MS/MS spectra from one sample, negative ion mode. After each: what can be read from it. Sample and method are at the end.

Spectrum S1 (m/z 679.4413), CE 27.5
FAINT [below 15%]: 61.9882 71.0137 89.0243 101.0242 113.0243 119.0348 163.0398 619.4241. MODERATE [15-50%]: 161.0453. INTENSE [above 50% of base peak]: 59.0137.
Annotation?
Tentative composition C38H63O10-. (p = 0.66).
Peak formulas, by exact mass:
619.4241 C36H59O8- loss of C2H4O2
163.0398 C9H7O3-
161.0453 C6H9O5-
119.0348 C4H7O4-
113.0243 C5H5O3-
101.0242 C4H5O3-
89.0243 C3H5O3-
71.0137 C3H3O2-
59.0137 C2H3O2-

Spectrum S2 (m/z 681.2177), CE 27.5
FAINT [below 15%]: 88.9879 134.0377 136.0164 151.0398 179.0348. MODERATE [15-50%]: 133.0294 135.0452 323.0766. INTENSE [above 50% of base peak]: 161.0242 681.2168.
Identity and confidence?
Tentatively COc1cc(C2OCC3C(c4ccc(OC5OC(COC(=O)C=Cc6ccc(O)c(O)c6)C(O)C(O)C5O)c(OC)c4)OCC23)ccc1O or a related isomer (C35H38O14, [M-H]-). Likely class: Lignan glycosides. (p = 0.51).
Chance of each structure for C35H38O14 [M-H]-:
0.11 COc1cc(C2OCC3C(c4ccc(OC5OC(COC(=O)C=Cc6ccc(O)c(O)c6)C(O)C(O)C5O)c(OC)c4)OCC23)ccc1O
0.89 none of these
Peak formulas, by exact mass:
681.2168 precursor
179.0348 C9H7O4-
161.0242 C9H5O3-
151.0398 C8H7O3-
136.0164 C7H4O3-•
135.0452 C8H7O2-
133.0294 C8H5O2-
88.9879 C2HO4-

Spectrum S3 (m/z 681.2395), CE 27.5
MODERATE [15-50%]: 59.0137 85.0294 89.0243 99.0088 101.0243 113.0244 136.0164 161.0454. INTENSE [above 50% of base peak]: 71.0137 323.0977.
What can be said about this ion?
Ion formula C32H41O16-; adduct and structure open. (p = 1.00).
Peak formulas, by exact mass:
161.0454 C6H9O5-
136.0164 C7H4O3-•
113.0244 C5H5O3-
101.0243 C4H5O3-
99.0088 C4H3O3-
89.0243 C3H5O3-
85.0294 C4H5O2-
71.0137 C3H3O2-
59.0137 C2H3O2-

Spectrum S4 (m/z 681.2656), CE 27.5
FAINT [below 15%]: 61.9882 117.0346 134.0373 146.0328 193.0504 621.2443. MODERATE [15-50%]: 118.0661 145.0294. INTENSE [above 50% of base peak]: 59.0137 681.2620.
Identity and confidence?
Neutral losses: C2H4O2 to 621.2443. Small ions: 118.0661 C8H8N-, 59.0137 C2H3O2-.

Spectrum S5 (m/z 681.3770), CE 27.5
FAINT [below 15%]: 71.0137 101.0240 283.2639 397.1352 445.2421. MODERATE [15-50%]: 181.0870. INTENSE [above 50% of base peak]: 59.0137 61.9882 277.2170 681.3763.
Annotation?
Small ions: 71.0137 C3H3O2-, 59.0137 C2H3O2-.

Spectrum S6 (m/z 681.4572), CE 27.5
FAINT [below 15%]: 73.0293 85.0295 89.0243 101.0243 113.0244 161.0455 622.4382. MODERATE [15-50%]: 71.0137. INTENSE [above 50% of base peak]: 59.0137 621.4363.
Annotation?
Neutral losses: C2H4O2 to 621.4363. Small ions: 113.0244 C5H5O3-, 101.0243 C4H5O3-, 89.0243 C3H5O3-, 85.0295 C4H5O2-, 71.0137 C3H3O2-, 59.0137 C2H3O2-.

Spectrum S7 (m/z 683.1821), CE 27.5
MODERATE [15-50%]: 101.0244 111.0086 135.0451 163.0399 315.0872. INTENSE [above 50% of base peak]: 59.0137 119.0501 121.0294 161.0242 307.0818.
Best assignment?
Tentative composition C30H35O18-. (p = 0.80).
Peak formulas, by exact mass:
315.0872 C17H15O6-
163.0399 C9H7O3-
161.0242 C9H5O3-
135.0451 C8H7O2-
121.0294 C7H5O2-
119.0501 C8H7O-
111.0086 C5H3O3-
101.0244 C4H5O3-
59.0137 C2H3O2-

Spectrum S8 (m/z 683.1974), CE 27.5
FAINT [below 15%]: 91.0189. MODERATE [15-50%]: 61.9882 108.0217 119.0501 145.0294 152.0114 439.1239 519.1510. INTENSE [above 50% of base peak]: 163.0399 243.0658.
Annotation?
Tentative composition C34H35O15-. (p = 0.59).
Peak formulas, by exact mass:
519.1510 C25H27O12-
163.0399 C9H7O3-
152.0114 C7H4O4-•
145.0294 C9H5O2-
119.0501 C8H7O-
108.0217 C6H4O2-•

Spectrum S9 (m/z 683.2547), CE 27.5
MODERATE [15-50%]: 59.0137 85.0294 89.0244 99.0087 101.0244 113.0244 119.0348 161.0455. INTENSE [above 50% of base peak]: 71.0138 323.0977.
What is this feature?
C32H43O16-; most likely C32H44O16 as [M-H]-. No structure assigned. (p = 0.94).
Chance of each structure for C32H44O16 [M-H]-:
0.13 COc1cc(CC2COC(c3ccc(O)c(OC)c3)C2COC2OC(CO)C(O)C(O)C2OC2OC(CO)C(O)C(O)C2O)ccc1O
0.09 COc1cc(CC2COC(c3ccc(O)c(OC)c3)C2COC2OC(COC3OC(CO)C(O)C(O)C3O)C(O)C(O)C2O)ccc1O (in silico)
0.78 none of these
Peak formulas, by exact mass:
161.0455 C6H9O5-
119.0348 C4H7O4-
113.0244 C5H5O3-
101.0244 C4H5O3-
99.0087 C4H3O3-
89.0244 C3H5O3-
85.0294 C4H5O2-
71.0138 C3H3O2-
59.0137 C2H3O2-

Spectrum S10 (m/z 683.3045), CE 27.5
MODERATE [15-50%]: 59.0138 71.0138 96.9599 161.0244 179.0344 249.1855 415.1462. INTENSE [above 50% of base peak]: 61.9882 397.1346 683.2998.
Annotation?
Small ions: 71.0138 C3H3O2-, 59.0138 C2H3O2-.

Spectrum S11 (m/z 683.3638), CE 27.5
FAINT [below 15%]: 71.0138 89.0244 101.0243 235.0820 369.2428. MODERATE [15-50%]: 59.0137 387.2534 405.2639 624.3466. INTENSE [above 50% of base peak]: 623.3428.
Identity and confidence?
Neutral losses: C2H4O2 to 623.3428. Small ions: 101.0243 C4H5O3-, 89.0244 C3H5O3-, 71.0138 C3H3O2-, 59.0137 C2H3O2-.

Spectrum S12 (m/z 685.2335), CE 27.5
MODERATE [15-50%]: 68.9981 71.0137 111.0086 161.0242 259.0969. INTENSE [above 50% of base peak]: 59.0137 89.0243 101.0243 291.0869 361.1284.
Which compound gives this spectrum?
Tentatively Excelside b, CC=C1C(OC2OC(COC3OC(CO)C(O)C(O)C3O)C(O)C(O)C2O)OC=C(C(=O)OC)C1CC(=O)OCCc1ccc(O)cc1 or a related isomer (C31H42O17, [M-H]-). Likely class: Prenol lipids. (p = 0.63).
Peak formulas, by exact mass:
161.0242 C9H5O3-
111.0086 C5H3O3-
101.0243 C4H5O3-
89.0243 C3H5O3-
71.0137 C3H3O2-
68.9981 C3HO2-
59.0137 C2H3O2-

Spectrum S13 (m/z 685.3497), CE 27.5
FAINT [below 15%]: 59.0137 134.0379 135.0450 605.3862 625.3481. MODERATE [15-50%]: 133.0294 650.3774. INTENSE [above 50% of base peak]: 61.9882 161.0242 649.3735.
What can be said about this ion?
Ion formula C39H54ClO8-; adduct and structure open.

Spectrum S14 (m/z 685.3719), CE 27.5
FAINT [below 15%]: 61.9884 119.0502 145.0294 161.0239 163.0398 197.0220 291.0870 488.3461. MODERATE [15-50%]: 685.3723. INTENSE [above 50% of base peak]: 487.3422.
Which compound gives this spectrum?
Tentative composition C36H58ClO10-.

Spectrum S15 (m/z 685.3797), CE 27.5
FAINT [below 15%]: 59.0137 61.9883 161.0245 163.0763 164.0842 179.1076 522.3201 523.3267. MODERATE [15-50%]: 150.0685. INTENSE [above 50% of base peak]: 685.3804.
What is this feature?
Tentative composition C35H57O13-. (p = 0.81).
Peak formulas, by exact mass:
685.3804 precursor
522.3201 C29H46O8-•
179.1076 C11H15O2-
164.0842 C10H12O2-•
163.0763 C10H11O2-
161.0245 C9H5O3-
150.0685 C9H10O2-•
59.0137 C2H3O2-

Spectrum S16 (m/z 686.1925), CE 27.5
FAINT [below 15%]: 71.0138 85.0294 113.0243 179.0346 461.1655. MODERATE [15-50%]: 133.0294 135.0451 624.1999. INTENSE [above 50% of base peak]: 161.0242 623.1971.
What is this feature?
Tentative composition C29H36NO18-. (p = 0.51).
Peak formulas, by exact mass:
179.0346 C9H7O4-
161.0242 C9H5O3-
135.0451 C8H7O2-
133.0294 C8H5O2-
113.0243 C5H5O3-
85.0294 C4H5O2-
71.0138 C3H3O2-

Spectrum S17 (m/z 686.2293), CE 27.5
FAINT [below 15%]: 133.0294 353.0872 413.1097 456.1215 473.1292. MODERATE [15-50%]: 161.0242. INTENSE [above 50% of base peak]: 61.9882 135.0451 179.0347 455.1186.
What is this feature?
Tentative composition C30H40NO17-. (p = 0.81).
Peak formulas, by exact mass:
413.1097 C18H21O11-
179.0347 C9H7O4-
161.0242 C9H5O3-
135.0451 C8H7O2-
133.0294 C8H5O2-

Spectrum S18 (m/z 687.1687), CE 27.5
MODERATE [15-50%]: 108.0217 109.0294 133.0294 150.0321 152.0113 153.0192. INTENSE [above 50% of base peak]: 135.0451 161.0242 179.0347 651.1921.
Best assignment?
Neutral losses: HCl to 651.1921. Small ions: 109.0294 C6H5O2-.

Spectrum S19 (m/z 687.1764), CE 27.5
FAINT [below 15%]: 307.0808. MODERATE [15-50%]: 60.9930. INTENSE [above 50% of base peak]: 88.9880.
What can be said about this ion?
Tentative formulas, best first: C22H40O22P- (94% of fragment height).

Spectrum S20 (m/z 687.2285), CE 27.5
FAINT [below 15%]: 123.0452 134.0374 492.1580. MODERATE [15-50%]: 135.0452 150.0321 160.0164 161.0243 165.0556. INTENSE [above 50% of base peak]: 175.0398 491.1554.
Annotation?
Small ions: 123.0452 C7H7O2-.

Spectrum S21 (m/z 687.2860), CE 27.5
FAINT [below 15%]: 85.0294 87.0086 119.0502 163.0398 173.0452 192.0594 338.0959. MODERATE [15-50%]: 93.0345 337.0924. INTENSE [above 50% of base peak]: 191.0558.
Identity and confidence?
Tentative composition C32H47O16-. (p = 0.81).
Peak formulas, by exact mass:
191.0558 C7H11O6-
173.0452 C7H9O5-
163.0398 C9H7O3-
119.0502 C8H7O-
93.0345 C6H5O-
87.0086 C3H3O3-

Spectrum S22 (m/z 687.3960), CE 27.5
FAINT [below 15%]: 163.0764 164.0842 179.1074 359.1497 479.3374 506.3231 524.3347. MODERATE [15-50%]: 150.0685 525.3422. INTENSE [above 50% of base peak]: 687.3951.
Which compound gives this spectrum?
No annotation.

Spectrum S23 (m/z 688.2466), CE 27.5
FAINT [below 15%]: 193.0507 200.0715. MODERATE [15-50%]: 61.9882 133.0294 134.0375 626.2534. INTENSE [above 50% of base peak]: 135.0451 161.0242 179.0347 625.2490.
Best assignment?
Tentative composition C30H42NO17-. (p = 0.51).
Peak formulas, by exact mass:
200.0715 C12H10NO2-
193.0507 C10H9O4-
179.0347 C9H7O4-
161.0242 C9H5O3-
135.0451 C8H7O2-
134.0375 C8H6O2-•
133.0294 C8H5O2-

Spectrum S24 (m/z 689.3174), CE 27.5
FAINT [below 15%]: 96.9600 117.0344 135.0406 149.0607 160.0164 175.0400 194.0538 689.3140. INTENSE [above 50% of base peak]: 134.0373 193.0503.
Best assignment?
Tentative composition C36H49O13-. (p = 0.65).
Peak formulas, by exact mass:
689.3140 precursor
193.0503 C10H9O4-
175.0400 C10H7O3-
149.0607 C9H9O2-
134.0373 C8H6O2-•
117.0344 C8H5O-

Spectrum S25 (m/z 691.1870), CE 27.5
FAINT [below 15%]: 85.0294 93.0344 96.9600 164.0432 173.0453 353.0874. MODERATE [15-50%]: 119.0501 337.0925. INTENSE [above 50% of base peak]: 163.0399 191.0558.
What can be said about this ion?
C32H35O17-; most likely C32H36O17 as [M-H]-. No structure assigned. Likely class: Organooxygen compounds. (p = 0.83).
Peak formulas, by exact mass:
191.0558 C7H11O6-
173.0453 C7H9O5-
163.0399 C9H7O3-
119.0501 C8H7O-
93.0344 C6H5O-
85.0294 C4H5O2-

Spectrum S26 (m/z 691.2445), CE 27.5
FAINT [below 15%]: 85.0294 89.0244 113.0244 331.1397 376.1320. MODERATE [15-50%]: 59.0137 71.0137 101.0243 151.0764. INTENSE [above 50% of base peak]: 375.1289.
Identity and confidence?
Small ions: 113.0244 C5H5O3-, 101.0243 C4H5O3-, 89.0244 C3H5O3-, 85.0294 C4H5O2-, 71.0137 C3H3O2-, 59.0137 C2H3O2-.

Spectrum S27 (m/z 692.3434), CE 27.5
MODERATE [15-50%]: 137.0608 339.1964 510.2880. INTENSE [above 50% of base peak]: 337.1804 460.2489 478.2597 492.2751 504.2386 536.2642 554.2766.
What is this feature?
No confident match or formula.

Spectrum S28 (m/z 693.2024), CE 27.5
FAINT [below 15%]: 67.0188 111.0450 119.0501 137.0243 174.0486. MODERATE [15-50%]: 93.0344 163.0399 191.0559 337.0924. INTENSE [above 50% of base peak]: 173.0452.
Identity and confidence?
Small ions: 119.0501 C8H7O-, 93.0344 C6H5O-, 67.0188 C4H3O-. Often a marker: 93.0344 (phenolate); isomers are possible.

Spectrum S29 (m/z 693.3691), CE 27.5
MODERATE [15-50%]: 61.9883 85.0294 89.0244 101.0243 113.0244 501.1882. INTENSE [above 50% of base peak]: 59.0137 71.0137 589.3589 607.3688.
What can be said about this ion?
Neutral losses: C3H2O3 to 607.3688. Small ions: 113.0244 C5H5O3-, 101.0243 C4H5O3-, 89.0244 C3H5O3-, 85.0294 C4H5O2-, 71.0137 C3H3O2-, 59.0137 C2H3O2-. Often a marker: 113.0244 (hexuronic acid or hexose fragment), 89.0244 (lactate); isomers are possible.

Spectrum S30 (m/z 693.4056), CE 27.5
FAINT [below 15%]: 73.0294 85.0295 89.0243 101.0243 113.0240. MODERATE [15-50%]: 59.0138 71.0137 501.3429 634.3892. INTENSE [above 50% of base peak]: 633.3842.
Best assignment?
Neutral losses: C2H4O2 to 633.3842. Small ions: 101.0243 C4H5O3-, 89.0243 C3H5O3-, 85.0295 C4H5O2-, 73.0294 C3H5O2-, 71.0137 C3H3O2-, 59.0138 C2H3O2-.

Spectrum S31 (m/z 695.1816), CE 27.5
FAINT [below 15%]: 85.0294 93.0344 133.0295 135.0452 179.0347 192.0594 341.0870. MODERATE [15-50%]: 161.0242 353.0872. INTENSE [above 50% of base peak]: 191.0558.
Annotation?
C31H35O18-; most likely C31H36O18 as [M-H]-. No structure assigned. (p = 0.75).
Peak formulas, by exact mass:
191.0558 C7H11O6-
179.0347 C9H7O4-
161.0242 C9H5O3-
133.0295 C8H5O2-
85.0294 C4H5O2-

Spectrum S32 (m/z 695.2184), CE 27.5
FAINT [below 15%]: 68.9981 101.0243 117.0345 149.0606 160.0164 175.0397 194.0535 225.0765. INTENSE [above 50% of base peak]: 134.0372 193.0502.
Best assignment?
Tentative composition C32H39O17-. (p = 0.59).
Peak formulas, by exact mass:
225.0765 C11H13O5-
193.0502 C10H9O4-
175.0397 C10H7O3-
149.0606 C9H9O2-
134.0372 C8H6O2-•
117.0345 C8H5O-
101.0243 C4H5O3-
68.9981 C3HO2-

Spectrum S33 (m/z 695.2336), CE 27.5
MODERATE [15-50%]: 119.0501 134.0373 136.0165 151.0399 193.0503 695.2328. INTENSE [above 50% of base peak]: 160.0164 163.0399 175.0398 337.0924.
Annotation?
Tentatively Pinoresinol-4'-o-[6'-o-(e)-feruloyl]-beta-glucopyranoside, COc1cc(C=CC(=O)OCC2OC(Oc3ccc(C4OCC5C(c6ccc(O)c(OC)c6)OCC45)cc3OC)C(O)C(O)C2O)ccc1O or a related isomer (C36H40O14, [M-H]-). Likely class: Lignan glycosides. (p = 0.52).
Chance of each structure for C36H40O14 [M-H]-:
0.06 COc1cc(C=CC(=O)OC2C(Oc3ccc(C4OCC5C(c6ccc(O)c(OC)c6)OCC45)cc3OC)OC(CO)C(O)C2O)ccc1O (in silico)
0.04 COc1cc(C=CC(=O)OC2C(O)C(CO)OC(Oc3ccc(C4OCC5C(c6ccc(O)c(OC)c6)OCC45)cc3OC)C2O)ccc1O (in silico)
0.03 Pinoresinol-4'-o-[6'-o-(e)-feruloyl]-beta-glucopyranoside, COc1cc(C=CC(=O)OCC2OC(Oc3ccc(C4OCC5C(c6ccc(O)c(OC)c6)OCC45)cc3OC)C(O)C(O)C2O)ccc1O
0.87 none of these
Peak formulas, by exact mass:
695.2328 precursor
193.0503 C10H9O4-
175.0398 C10H7O3-
163.0399 C9H7O3-
151.0399 C8H7O3-
136.0165 C7H4O3-•
134.0373 C8H6O2-•
119.0501 C8H7O-

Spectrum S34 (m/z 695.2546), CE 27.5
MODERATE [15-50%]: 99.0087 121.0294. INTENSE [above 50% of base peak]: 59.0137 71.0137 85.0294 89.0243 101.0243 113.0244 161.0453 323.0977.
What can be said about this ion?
Small ions: 121.0294 C7H5O2-, 113.0244 C5H5O3-, 101.0243 C4H5O3-, 99.0087 C4H3O3-, 89.0243 C3H5O3-, 85.0294 C4H5O2-, 71.0137 C3H3O2-, 59.0137 C2H3O2-. Often a marker: 113.0244 (hexuronic acid or hexose fragment), 89.0243 (lactate); isomers are possible.

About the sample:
Organism listed for the study: Osmanthus fragrans
Acquired on: Q Exactive
Study: Reference metabolome of Osmanthus fragrans, several tissues, redundant spectra removed
